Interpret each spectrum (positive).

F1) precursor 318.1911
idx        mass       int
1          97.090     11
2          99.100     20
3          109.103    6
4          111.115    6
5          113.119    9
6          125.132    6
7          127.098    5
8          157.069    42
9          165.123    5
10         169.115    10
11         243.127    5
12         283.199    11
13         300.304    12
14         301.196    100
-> Ion formula C15H28NO6+; adduct and structure open. This scan alone may not settle the call. Some main peaks are unassigned, so the spectrum may be mixed. Elutes at 8.5 min.

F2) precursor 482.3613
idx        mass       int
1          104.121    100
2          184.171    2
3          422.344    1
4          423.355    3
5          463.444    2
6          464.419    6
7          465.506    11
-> Ion formula C24H53NO6P+; adduct and structure open. This scan alone may not settle the call. Elutes at 8.3 min.

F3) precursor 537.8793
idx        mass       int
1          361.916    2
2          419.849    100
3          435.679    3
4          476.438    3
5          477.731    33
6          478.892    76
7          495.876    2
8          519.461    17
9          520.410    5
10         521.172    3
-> Reads as inorganic or metal-containing ion. Elutes at 8.1 min.

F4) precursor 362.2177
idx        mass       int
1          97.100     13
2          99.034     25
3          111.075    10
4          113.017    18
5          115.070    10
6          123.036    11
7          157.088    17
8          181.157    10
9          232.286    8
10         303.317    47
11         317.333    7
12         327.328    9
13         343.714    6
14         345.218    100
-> Ion formula C17H32NO7+; adduct and structure open. This scan alone may not settle the call. Elutes at 8.2 min.

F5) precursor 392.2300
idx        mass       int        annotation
1          95.085     88         C7H11+
2          97.064     74         C6H9O+
3          99.044     75         C5H7O2+
4          109.101    64         C8H13+
5          111.117    39         C8H15+
6          115.076    54         C6H11O2+
7          123.117    66         C9H15+
8          137.133    48         C10H17+
9          249.259    48
10         265.217    63         C17H29O2+ (CH5NO6 lost)
11         279.232    100
12         293.248    46
13         307.263    75
14         321.279    59
-> Best ion formula, uncertain: C18H34NO8+. This scan alone may not settle the call. Elutes at 8.5 min.

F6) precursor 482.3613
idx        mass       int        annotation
1          104.107    100        C5H14NO+
2          125.000    3
3          133.086    2
4          184.074    21         C5H15NO4P+
5          421.210    1
6          464.350    1
7          482.360    57         C24H53NO6P+ (precursor)
-> Likely the lipid LPC O-16:0 (C24H52NO6P, [M+H]+). Elutes at 8.4 min.

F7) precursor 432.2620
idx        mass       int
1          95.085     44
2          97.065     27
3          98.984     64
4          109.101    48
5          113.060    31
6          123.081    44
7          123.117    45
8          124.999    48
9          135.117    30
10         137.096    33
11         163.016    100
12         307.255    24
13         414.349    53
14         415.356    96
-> Low-mass fragments fit 137.096 C9H13O+, 135.117 C10H15+, 123.117 C9H15+, 123.081 C8H11O+, 113.060 C6H9O2+, 109.101 C8H13+. Elutes at 8.3 min.

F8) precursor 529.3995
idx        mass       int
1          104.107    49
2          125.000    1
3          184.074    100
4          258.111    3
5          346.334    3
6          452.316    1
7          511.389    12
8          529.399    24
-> Neutral losses: H2O to 511.389. Candidate ion formulas, none certain: C32H53N2O4+ (89% of fragment height); C25H58N2O7P+ (96% of fragment height). If right, neutral C32H52N2O4, [M+H]+. If C32H53N2O4+: fragments: 511.389 C32H51N2O3+, 104.107 C5H14NO+. Elutes at 7.9 min.

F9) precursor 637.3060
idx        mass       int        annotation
1          147.117    1
2          239.048    1
3          295.109    1
4          337.024    7          C11H15O8P2+
5          393.087    15         C15H23O8P2+
6          469.118    4          C21H27O8P2+ (C12H24 lost)
7          525.181    38         C25H35O8P2+ (C8H16 lost)
8          581.243    100        C29H43O8P2+ (C4H8 lost)
9          637.306    13         C33H51O8P2+ (precursor)
-> Best ion formula, uncertain: C33H51O8P2+. Another ion of the same compound would help confirm this. Elutes at 8.1 min.

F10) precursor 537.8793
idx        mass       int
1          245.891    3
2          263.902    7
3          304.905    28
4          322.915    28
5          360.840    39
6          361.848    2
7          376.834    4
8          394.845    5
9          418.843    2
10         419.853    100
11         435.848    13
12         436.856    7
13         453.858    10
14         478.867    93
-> Reads as inorganic or metal-containing ion. Elutes at 8.1 min.

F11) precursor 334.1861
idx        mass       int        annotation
1          95.085     24
2          97.065     100        C6H9O+
3          99.044     55         C5H7O2+
4          101.060    43         C5H9O2+
5          111.081    26         C7H11O+
6          113.060    55         C6H9O2+
7          114.063    17
8          115.075    34         C6H11O2+
9          123.081    32         C8H11O+
10         131.070    52         C6H11O3+
11         137.096    19         C9H13O+ (C6H15NO6 lost)
12         169.085    41         C9H13O3+ (C6H15NO4 lost)
13         215.128    67         C11H19O4+ (C4H9NO3 lost)
14         316.184    26
-> C15H28NO7+; most likely C15H24O7 as [M+NH4]+. No structure assigned. This scan alone may not settle the call. Elutes at 8.1 min.

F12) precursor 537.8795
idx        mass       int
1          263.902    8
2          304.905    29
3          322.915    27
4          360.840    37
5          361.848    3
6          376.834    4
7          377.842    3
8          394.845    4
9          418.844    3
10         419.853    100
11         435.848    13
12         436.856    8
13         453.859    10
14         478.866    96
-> Reads as inorganic or metal-containing ion. Elutes at 8.4 min.

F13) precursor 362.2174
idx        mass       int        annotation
1          95.085     20         C7H11+
2          97.065     72         C6H9O+
3          99.044     100        C5H7O2+
4          101.059    33         C5H9O2+
5          111.080    21         C7H11O+
6          113.060    46         C6H9O2+
7          115.075    30         C6H11O2+
8          123.080    34         C8H11O+
9          137.097    12         C9H13O+
10         141.090    20         C8H13O2+
11         152.948    14
12         157.085    20         C8H13O3+
13         319.833    35
14         320.836    39
-> C17H32NO7+; most likely C17H28O7 as [M+NH4]+. No structure assigned. Elutes at 8.1 min.

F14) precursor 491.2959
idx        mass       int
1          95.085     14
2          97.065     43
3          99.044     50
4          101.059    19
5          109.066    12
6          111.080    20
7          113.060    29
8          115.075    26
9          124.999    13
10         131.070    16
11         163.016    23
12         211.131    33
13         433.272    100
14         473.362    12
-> Low-mass fragments fit 111.080 C7H11O+, 99.044 C5H7O2+, 95.085 C7H11+. Elutes at 8.2 min.

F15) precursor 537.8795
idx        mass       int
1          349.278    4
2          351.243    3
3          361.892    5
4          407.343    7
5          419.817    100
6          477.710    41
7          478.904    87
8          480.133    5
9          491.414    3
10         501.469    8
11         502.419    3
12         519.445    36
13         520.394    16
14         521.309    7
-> Reads as inorganic or metal-containing ion. This scan alone may not settle the call. Elutes at 8.2 min.

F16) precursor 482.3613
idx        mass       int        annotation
1          104.107    100        C5H14NO+
2          125.000    4
3          184.074    21         C5H15NO4P+
4          482.361    61         C24H53NO6P+ (precursor)
-> Likely the lipid LPC O-16:0 (C24H52NO6P, [M+H]+). Elutes at 8.3 min.

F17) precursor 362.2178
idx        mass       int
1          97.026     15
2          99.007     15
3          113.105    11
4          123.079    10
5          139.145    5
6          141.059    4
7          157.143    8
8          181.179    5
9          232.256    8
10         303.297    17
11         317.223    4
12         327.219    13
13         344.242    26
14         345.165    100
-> Ion formula C17H32NO7+; adduct and structure open. This scan alone may not settle the call. Elutes at 8.4 min.

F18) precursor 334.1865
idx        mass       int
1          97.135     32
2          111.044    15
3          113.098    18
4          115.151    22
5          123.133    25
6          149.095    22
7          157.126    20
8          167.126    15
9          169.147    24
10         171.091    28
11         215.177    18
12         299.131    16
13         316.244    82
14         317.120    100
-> Ion formula C15H28NO7+; adduct and structure open. This scan alone may not settle the call. Elutes at 7.9 min.

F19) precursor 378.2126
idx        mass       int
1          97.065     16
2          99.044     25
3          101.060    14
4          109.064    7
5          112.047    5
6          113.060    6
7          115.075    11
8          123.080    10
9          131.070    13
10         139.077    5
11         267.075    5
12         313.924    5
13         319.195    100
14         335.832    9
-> Low-mass fragments fit 113.060 C6H9O2+, 101.060 C5H9O2+. Elutes at 8.2 min.

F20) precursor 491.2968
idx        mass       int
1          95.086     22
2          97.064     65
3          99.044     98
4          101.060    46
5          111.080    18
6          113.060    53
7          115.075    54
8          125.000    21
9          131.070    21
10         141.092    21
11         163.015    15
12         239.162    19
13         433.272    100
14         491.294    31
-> Low-mass fragments fit 141.092 C8H13O2+, 131.070 C6H11O3+, 115.075 C6H11O2+, 101.060 C5H9O2+, 95.086 C7H11+. Elutes at 8.5 min.

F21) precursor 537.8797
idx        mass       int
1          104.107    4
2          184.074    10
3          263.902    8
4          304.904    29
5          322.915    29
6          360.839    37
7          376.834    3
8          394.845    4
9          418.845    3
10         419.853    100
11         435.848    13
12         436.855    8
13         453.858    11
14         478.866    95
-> Reads as inorganic or metal-containing ion. Elutes at 8.6 min.

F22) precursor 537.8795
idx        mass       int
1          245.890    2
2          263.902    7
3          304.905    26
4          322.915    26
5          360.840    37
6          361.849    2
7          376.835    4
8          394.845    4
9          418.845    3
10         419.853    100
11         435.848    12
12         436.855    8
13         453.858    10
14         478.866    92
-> Reads as inorganic or metal-containing ion. Elutes at 8.2 min.

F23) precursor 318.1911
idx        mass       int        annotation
1          95.085     6          C7H11+
2          97.065     44         C6H9O+
3          99.044     100        C5H7O2+
4          101.059    12         C5H9O2+
5          109.065    6          C7H9O+
6          113.060    12         C6H9O2+
7          115.075    38         C6H11O2+
8          123.080    8          C8H11O+ (C7H17NO5 lost)
9          125.060    6          C7H9O2+ (C8H19NO4 lost)
10         141.091    10         C8H13O2+ (C7H15NO4 lost)
11         157.086    38         C8H13O3+ (C7H15NO3 lost)
12         169.086    6          C9H13O3+ (C6H15NO3 lost)
13         276.818    8
14         318.189    7          C15H28NO6+ (precursor)
-> C15H28NO6+; most likely C15H24O6 as [M+NH4]+. No structure assigned. Elutes at 8.5 min.
Possible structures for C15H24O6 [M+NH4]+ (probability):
- CC=COC1C(C2COC(C)(C)O2)OC2OC(C)(C)OC21 11%
- not listed 89%

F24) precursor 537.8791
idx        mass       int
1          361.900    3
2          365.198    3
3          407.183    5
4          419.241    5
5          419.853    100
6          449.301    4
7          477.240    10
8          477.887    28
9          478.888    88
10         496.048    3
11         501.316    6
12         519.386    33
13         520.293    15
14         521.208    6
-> Reads as inorganic or metal-containing ion. This scan alone may not settle the call. Elutes at 7.9 min.

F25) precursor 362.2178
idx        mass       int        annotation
1          97.065     69         C6H9O+
2          99.044     100        C5H7O2+
3          101.059    40         C5H9O2+
4          109.102    17         C8H13+
5          111.080    26         C7H11O+
6          113.060    42         C6H9O2+
7          115.075    41         C6H11O2+
8          123.081    17         C8H11O+
9          131.069    24         C6H11O3+
10         215.942    13
11         303.217    52         C16H31O5+ (CHNO2 lost)
12         319.833    19
13         320.837    32
14         344.222    13
-> C17H32NO7+; most likely C17H28O7 as [M+NH4]+. No structure assigned. This scan alone may not settle the call. Elutes at 8.4 min.

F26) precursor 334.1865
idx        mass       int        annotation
1          95.085     28         C7H11+
2          97.065     100        C6H9O+
3          99.043     55         C5H7O2+
4          101.060    70         C5H9O2+
5          109.065    22         C7H9O+
6          113.059    56         C6H9O2+
7          115.075    44         C6H11O2+
8          123.081    27         C8H11O+
9          131.070    48         C6H11O3+
10         215.128    84         C11H19O4+ (C4H9NO3 lost)
11         215.789    20
12         265.059    20
13         274.181    25
14         316.190    30
-> C15H28NO7+; most likely C15H24O7 as [M+NH4]+. No structure assigned. This scan alone may not settle the call. Elutes at 7.9 min.

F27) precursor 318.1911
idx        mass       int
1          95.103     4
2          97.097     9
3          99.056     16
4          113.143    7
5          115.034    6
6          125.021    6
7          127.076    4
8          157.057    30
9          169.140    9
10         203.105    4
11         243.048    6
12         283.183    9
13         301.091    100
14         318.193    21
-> Ion formula C15H28NO6+; adduct and structure open. This scan alone may not settle the call. Some main peaks are unassigned, so the spectrum may be mixed. Elutes at 8.2 min.

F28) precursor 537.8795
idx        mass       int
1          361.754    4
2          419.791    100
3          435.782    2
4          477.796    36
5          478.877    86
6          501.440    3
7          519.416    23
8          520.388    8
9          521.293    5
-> Reads as inorganic or metal-containing ion. Elutes at 8.4 min.

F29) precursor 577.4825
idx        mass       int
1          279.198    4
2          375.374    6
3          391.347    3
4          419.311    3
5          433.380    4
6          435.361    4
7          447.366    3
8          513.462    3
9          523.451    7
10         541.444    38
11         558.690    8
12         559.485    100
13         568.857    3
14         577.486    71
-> Ion formula C36H65O5+; adduct and structure open. This scan alone may not settle the call. Some main peaks are unassigned, so the spectrum may be mixed. Elutes at 8.5 min.

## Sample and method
Organism: Homo sapiens
Mass spectrometer: LTQ Velos ETD
Sample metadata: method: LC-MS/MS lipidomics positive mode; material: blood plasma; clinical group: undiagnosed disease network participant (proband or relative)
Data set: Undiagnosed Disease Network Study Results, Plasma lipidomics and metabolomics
